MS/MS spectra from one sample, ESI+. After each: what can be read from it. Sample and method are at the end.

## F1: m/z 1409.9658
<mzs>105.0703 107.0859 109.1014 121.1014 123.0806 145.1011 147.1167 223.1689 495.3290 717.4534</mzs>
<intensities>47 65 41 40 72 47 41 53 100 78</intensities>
Low-mass fragments fit 145.1011 C11H13+, 121.1014 C9H13+, 109.1014 C8H13+, 107.0859 C8H11+, 105.0703 C8H9+. RT 18.9 min.

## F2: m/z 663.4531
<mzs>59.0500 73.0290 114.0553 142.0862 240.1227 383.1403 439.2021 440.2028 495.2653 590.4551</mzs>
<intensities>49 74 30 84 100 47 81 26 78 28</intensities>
Tentative composition C42H64O4P+. RT 19.0 min.

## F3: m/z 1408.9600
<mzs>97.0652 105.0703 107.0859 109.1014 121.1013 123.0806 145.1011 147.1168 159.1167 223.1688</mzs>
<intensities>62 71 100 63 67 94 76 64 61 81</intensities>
Tentative composition C78H136NO20+. The selected precursor is its M+2 isotope peak. Confidence 0.72. RT 19.0 min.

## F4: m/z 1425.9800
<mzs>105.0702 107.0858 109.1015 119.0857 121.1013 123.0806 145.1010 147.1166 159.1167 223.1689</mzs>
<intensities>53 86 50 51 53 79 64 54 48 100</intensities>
Low-mass fragments fit 145.1010 C11H13+, 121.1013 C9H13+, 119.0857 C9H11+, 109.1015 C8H13+, 107.0858 C8H11+, 105.0702 C8H9+. RT 19.0 min.

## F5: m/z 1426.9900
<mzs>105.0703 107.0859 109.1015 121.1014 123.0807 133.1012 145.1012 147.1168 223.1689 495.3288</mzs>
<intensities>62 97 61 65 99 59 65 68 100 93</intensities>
Low-mass fragments fit 147.1168 C11H15+, 145.1012 C11H13+, 133.1012 C10H13+, 121.1014 C9H13+, 109.1015 C8H13+, 107.0859 C8H11+, 105.0703 C8H9+. RT 18.9 min.

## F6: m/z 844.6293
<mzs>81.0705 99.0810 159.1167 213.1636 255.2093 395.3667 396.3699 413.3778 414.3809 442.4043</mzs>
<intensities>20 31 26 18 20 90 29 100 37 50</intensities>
Low-mass fragments fit 99.0810 C6H11O+, 81.0705 C6H9+. RT 19.0 min.

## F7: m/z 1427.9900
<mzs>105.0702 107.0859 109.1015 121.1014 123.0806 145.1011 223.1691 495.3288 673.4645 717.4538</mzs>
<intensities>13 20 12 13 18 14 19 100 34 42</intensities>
Low-mass fragments fit 145.1011 C11H13+, 121.1014 C9H13+, 109.1015 C8H13+, 107.0859 C8H11+, 105.0702 C8H9+. RT 18.9 min.

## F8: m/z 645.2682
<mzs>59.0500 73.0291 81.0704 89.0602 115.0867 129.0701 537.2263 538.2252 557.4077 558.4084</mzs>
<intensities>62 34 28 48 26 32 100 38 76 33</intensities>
Low-mass fragments fit 129.0701 C10H9+, 115.0867 C5H11N2O+, 89.0602 C4H9O2+, 81.0704 C6H9+, 73.0291 C3H5O2+, 59.0500 C3H7O+. RT 18.9 min.

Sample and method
Sample origin: Theonella swinhoei
Acquired on: Q Exactive
Study design: Extracts of Theonella swinhoei (white chemotype) sponges from Israel and Japan were analysed by LC-MS to study production of theonellamide peptides. Runs cover whole sponge, separated cell fractions and different extraction or acquisition settings.
Preparation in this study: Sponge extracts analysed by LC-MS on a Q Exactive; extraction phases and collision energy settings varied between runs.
Material: sponge tissue
Title: Theonella swinhoei (white chemotype)
Repository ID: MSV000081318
